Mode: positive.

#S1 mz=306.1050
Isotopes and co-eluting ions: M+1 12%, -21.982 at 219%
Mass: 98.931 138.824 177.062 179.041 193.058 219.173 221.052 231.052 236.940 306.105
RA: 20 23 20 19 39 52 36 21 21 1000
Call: Precursor loses C5H7NO3 to 177.062. Ion formula C12H17N3NaO5+; adduct and structure open. This ion alone may not settle the call. RT 3.1 min. Collision energy 35.

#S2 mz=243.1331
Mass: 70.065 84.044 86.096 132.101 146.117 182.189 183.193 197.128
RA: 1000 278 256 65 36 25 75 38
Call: Ion formula C11H19N2O4+; adduct and structure open. A better scan would help confirm this. (p = 0.97) The spectrum may be mixed. RT 3.1 min. Collision energy 35.
Chance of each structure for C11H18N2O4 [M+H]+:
  6% CC(C)CC1NC(=O)C(CCC(=O)O)NC1=O
  5% Pyroglutamylleucine, CC(C)CC(NC(=O)C1CCC(=O)N1)C(=O)O
  89% something else

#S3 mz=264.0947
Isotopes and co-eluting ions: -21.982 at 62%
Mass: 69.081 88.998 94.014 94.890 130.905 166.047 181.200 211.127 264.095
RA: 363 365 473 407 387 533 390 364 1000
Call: Best ion formula, uncertain: C10H15N3NaO4+. This ion alone may not settle the call. RT 3.3 min. Collision energy 35.

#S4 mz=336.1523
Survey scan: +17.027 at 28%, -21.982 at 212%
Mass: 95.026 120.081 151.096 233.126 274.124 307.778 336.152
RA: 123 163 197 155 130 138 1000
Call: Ion formula C14H23N3NaO5+; adduct and structure open. This ion alone may not settle the call. RT 3.2 min. Collision energy 35.

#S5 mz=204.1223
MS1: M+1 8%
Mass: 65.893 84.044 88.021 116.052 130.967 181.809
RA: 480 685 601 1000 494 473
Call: Best ion formula, uncertain: C9H18NO4+. Some main peaks are unassigned, so the spectrum may be mixed. RT 2.9 min. Collision energy 35.

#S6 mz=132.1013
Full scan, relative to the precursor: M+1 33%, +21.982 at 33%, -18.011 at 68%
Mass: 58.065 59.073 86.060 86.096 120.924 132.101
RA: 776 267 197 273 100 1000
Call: Precursor loses CH2O2 to 86.096, C2H6O to 86.060. Formula: undetermined. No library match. RT 3.3 min. Collision energy 35.

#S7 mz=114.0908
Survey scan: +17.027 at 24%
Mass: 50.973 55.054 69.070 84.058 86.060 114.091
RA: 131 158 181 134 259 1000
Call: Precursor loses C2H4 to 86.060, CH3NO to 69.070. C6H12NO+; most likely C6H11NO as [M+H]+. No structure assigned. (p = 0.83). RT 3.4 min. Collision energy 35.
Chance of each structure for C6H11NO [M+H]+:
  37% Caprolactam, OC1=NCCCCC1
  7% 3-methylpent-3-enamide, CC=C(C)CC(N)=O
  6% Cyclohexanone oxime, ON=C1CCCCC1
  50% something else

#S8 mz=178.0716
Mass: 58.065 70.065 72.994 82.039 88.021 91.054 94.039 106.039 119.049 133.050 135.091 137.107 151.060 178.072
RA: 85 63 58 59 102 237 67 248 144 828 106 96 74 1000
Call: Precursor loses CH3NO to 133.050. C7H8N5O+; most likely C7H7N5O as [M+H]+. No structure assigned. (p = 0.87) The spectrum may be mixed. RT 3.3 min. Collision energy 35.
Chance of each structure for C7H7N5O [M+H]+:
  10% 2-Amino-4-hydroxypteridine, Cc1cnc2[nH]c(=N)nc(O)c2n1
  5% 2-(methylamino)-1H-pteridin-4-one, CNc1nc(=O)c2nccnc2[nH]1
  85% something else

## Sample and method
Organism or sample type: Homo sapiens
Acquired on: Obitrap ID-X Tribrid
Run details: time: 790 days post-mortem; decomposition stage: Skeletonised; method: HILIC, positive ESI, metabolomics; clinical group: deceased body donor; material: tibial bone
Study: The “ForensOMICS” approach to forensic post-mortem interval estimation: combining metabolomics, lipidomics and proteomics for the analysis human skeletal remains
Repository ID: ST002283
